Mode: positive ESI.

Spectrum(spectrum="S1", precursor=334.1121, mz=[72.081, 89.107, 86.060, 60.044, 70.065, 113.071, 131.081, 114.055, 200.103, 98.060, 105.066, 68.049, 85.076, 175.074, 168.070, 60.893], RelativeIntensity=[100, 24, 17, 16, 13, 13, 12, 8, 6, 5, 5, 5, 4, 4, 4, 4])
Best ion formula, uncertain: C12H17N5NaO5+. Another ion of the same compound would help confirm this. It comes off at 61 s.
Annotated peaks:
  60.044 = C2H6NO+
  68.049 = C4H6N+
  70.065 = C4H8N+
  72.081 = C4H10N+
  85.076 = C4H9N2+
  86.060 = C4H8NO+
  89.107 = C4H13N2+
  98.060 = C5H8NO+
  105.066 = C3H9N2O2+
  113.071 = C5H9N2O+
  114.055 = C5H8NO2+
  131.081 = C5H11N2O2+
  200.103 = C8H14N3O3+

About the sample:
Organism: Burkholderia
Acquired on: Orbitrap ID-X
Sample: medium: M9; extract: butanol; method: Orbitrap ID-X LC-MS/MS
Title: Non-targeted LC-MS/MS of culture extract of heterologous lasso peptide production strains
